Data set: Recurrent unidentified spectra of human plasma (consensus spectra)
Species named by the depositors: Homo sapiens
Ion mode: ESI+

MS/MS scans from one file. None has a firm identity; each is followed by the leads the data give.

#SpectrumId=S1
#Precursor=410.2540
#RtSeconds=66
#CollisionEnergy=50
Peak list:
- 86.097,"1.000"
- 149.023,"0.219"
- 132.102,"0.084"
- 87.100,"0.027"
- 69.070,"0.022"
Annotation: Tentative composition C22H36NO6+.
Peaks:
  86.097 C5H12N+
  132.102 C6H14NO2+
  149.023 C8H5O3+

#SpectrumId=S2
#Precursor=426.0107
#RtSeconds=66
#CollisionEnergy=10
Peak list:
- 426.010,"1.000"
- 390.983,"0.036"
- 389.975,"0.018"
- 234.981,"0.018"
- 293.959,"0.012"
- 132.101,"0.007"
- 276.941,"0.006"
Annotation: Reads as inorganic or metal-containing ion.

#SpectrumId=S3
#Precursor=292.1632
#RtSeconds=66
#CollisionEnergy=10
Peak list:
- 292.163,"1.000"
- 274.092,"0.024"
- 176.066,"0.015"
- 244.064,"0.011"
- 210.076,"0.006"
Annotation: Tentative composition C13H23N3NaO3+. A better scan would help confirm this.

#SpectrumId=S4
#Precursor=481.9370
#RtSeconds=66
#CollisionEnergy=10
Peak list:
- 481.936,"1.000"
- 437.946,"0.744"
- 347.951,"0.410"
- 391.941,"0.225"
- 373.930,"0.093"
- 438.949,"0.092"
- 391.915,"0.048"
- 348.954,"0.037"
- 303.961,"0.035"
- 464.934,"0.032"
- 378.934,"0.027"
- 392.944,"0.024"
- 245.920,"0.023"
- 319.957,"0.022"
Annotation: Reads as inorganic or metal-containing ion.

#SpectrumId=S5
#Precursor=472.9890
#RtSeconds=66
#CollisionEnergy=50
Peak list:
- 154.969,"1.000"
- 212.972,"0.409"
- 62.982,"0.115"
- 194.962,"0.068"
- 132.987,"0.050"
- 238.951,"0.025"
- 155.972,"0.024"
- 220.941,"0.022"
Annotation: Reads as inorganic or metal-containing ion.

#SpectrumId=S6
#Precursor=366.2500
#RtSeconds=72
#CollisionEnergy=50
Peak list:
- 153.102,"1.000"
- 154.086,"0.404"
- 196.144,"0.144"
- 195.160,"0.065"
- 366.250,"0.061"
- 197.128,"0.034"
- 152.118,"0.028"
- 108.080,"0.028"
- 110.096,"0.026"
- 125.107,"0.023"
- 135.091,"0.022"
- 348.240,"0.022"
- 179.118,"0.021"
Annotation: Tentative composition C18H32N5O3+.
Peaks:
  153.102 C8H13N2O+
  154.086 C8H12NO2+
  195.160 C10H19N4+
  196.144 C10H18N3O+
  366.250 C18H32N5O3+ (precursor)

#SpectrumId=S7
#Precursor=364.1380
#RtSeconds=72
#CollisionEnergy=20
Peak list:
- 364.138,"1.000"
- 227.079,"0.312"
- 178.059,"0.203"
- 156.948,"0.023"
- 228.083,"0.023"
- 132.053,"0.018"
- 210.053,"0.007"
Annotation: [M+Na]+ of C17H19N5O3; a weak lead is tryptophylhistidine, NC(Cc1c[nH]c2ccccc12)C(=O)NC(Cc1cnc[nH]1)C(=O)O or something close to it.
Peaks:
  132.053 C5H7N3Na+
  178.059 C6H9N3NaO2+
  227.079 C11H12N2NaO2+
  364.138 C17H19N5NaO3+ (precursor)
Ranked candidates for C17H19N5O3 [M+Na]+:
  His Trp from METLIN, NC(Cc1cnc[nH]1)C(=O)NC(Cc1c[nH]c2ccccc12)C(=O)O, p=28%
  tryptophylhistidine, NC(Cc1c[nH]c2ccccc12)C(=O)NC(Cc1cnc[nH]1)C(=O)O, p=22%
  something else, p=50%

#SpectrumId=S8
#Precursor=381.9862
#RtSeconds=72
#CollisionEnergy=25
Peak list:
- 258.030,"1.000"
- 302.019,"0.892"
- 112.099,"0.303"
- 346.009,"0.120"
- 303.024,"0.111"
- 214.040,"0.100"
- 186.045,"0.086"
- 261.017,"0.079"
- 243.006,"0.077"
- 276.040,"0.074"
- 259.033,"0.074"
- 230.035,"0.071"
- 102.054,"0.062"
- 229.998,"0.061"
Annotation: Likely iron adduct ion: FeC13H12NO9+.

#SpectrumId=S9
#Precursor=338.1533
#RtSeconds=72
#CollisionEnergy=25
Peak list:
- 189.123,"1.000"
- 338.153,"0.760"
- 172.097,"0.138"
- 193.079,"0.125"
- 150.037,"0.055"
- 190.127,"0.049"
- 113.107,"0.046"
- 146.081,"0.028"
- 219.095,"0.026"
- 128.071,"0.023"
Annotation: Tentative composition C16H24N3O3S+.
Peaks:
  113.107 C6H13N2+
  150.037 C8H8NS+
  172.097 C8H14NO3+
  189.123 C8H17N2O3+
  193.079 C10H13N2S+
  338.153 C16H24N3O3S+ (precursor)

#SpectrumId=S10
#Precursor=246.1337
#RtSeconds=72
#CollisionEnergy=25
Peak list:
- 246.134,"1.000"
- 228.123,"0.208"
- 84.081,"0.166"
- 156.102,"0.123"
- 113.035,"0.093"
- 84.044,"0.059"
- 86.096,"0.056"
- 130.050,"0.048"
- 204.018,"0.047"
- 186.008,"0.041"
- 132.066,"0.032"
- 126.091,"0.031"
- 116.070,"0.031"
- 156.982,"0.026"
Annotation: Tentative composition C11H20NO5+.
Peaks:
  84.044 C4H6NO+
  84.081 C5H10N+
  86.096 C5H12N+
  116.070 C5H10NO2+
  126.091 C7H12NO+
  130.050 C5H8NO3+
  132.066 C5H10NO3+
  156.102 C8H14NO2+ loss of C3H6O3
  228.123 C11H18NO4+ loss of H2O
  246.134 C11H20NO5+ (precursor)

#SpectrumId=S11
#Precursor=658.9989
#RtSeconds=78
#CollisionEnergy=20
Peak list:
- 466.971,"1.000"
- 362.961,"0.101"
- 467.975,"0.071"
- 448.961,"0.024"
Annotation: Reads as inorganic or metal-containing ion.

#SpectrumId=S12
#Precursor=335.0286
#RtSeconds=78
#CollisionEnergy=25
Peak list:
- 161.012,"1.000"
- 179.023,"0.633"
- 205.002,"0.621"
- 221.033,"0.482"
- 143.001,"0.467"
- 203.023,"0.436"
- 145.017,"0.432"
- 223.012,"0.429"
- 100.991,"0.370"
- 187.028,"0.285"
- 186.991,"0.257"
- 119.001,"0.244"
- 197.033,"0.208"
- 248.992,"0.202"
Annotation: Likely calcium adduct ion: CaC10H15O10+.

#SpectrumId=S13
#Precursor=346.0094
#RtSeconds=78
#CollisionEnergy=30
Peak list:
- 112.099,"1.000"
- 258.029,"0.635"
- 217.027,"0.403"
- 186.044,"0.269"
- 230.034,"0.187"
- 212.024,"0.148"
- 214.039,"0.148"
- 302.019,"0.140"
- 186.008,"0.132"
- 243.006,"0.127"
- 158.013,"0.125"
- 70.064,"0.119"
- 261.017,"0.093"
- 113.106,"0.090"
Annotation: Reads as metal adduct ion.

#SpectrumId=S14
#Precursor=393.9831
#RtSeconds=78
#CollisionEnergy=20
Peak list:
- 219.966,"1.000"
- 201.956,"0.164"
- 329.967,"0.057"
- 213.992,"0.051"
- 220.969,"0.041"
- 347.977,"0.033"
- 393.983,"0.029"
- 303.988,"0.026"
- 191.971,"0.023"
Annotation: Reads as inorganic or metal-containing ion. A better scan would help confirm this.

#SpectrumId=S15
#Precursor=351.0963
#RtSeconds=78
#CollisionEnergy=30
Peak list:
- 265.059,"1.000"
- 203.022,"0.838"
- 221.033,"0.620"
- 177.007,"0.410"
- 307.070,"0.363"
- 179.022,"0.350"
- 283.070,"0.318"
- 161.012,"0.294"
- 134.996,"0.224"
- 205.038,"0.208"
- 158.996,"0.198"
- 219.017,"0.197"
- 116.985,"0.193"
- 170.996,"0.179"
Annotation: Reads as metal adduct ion.

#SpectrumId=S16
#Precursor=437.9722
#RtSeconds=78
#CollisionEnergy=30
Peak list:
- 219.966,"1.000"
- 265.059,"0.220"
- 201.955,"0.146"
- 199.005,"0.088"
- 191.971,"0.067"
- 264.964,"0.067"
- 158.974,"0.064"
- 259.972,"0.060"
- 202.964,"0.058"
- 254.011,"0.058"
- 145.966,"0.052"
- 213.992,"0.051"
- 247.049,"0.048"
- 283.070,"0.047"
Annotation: Reads as inorganic or metal-containing ion.

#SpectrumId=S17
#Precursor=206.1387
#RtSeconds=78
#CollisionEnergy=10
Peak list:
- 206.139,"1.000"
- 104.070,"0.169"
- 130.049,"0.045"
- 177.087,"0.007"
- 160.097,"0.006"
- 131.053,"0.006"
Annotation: Ion C9H20NO4+, likely [M+H]+ of C9H19NO4; structure open.
Peaks:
  104.070 C4H10NO2+
  206.139 C9H20NO4+ (precursor)

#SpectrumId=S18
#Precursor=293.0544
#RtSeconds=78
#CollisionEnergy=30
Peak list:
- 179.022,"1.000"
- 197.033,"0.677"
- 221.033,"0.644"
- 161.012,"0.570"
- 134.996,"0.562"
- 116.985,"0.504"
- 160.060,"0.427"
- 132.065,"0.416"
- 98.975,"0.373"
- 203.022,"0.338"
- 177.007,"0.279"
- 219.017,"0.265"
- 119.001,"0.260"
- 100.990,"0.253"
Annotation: Likely calcium adduct ion: CaC9H17O8+.

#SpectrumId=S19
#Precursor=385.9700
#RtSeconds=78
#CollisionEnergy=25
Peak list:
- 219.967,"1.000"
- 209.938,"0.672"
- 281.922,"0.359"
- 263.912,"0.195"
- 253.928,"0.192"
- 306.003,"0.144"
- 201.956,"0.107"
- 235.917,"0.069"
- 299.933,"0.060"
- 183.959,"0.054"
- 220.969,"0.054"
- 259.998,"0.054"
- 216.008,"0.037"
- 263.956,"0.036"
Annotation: Reads as inorganic or metal-containing ion.

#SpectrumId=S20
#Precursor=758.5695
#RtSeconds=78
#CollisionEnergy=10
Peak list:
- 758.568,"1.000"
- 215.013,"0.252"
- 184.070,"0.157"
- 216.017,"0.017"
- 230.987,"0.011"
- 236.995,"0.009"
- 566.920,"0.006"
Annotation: Tentative composition C42H81NO8P+.

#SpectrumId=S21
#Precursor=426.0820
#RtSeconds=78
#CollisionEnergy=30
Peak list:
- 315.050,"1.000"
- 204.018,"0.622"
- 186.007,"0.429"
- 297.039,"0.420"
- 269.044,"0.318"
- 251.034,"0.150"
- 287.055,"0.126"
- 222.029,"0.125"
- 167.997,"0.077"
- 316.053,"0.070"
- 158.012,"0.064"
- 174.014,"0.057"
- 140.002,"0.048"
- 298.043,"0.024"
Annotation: Reads as metal adduct ion.

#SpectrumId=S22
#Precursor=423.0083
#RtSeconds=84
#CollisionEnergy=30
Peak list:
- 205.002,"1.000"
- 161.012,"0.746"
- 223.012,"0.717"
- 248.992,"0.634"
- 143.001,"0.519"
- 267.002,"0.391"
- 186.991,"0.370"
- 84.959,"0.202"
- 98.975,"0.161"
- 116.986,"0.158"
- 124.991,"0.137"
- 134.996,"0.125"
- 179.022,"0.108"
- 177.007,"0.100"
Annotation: Reads as metal adduct ion.

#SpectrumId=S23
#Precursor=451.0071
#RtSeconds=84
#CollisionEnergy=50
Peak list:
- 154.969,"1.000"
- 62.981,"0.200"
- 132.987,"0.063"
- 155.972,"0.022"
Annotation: Reads as inorganic or metal-containing ion.

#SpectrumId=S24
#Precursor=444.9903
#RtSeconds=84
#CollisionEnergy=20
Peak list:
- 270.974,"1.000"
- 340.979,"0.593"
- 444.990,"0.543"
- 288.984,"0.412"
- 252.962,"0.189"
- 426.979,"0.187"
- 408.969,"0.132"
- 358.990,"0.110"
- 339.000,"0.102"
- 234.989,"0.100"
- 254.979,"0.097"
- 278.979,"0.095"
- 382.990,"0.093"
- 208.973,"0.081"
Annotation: Reads as inorganic or metal-containing ion.

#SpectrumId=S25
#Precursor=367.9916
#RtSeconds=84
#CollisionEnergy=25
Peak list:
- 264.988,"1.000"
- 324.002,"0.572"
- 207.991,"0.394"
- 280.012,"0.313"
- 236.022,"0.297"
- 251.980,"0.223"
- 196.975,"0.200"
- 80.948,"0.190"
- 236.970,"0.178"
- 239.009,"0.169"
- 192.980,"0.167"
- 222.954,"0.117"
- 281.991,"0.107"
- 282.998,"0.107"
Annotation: Likely iron adduct ion: FeC9H14NO11+.

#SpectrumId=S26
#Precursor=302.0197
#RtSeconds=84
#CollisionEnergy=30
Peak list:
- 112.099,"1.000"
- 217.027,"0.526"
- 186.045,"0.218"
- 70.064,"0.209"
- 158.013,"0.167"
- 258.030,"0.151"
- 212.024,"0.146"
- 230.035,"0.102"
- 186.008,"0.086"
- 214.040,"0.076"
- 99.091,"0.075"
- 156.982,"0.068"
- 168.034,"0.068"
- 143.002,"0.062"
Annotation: Likely iron adduct ion: FeC14H14O4+.

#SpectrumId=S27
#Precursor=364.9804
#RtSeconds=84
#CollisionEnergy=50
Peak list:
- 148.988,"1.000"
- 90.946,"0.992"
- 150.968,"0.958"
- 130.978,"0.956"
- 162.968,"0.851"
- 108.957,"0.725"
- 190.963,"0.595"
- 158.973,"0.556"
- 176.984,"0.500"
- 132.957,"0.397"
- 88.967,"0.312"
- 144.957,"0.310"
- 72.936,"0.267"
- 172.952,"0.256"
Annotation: Reads as inorganic or metal-containing ion.

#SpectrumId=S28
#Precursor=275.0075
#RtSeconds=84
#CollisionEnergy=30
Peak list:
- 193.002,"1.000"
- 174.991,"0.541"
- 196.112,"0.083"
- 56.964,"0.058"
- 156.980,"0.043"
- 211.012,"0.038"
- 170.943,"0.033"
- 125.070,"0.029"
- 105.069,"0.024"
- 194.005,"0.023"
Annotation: Reads as metal adduct ion.

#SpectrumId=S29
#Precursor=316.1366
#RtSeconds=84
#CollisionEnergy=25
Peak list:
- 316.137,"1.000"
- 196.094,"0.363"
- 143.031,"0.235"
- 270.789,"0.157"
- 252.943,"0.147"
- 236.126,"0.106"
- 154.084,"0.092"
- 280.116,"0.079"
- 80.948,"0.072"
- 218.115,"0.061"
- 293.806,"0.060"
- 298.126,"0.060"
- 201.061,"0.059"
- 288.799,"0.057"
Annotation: Tentative composition C12H23NNaO7+.
Peaks:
  143.031 C4H8NaO4+
  154.084 C6H13NNaO2+
  196.094 C8H15NNaO3+
  236.126 C11H19NNaO3+ loss of CH4O4
  298.126 C12H21NNaO6+ loss of H2O
  316.137 C12H23NNaO7+ (precursor)
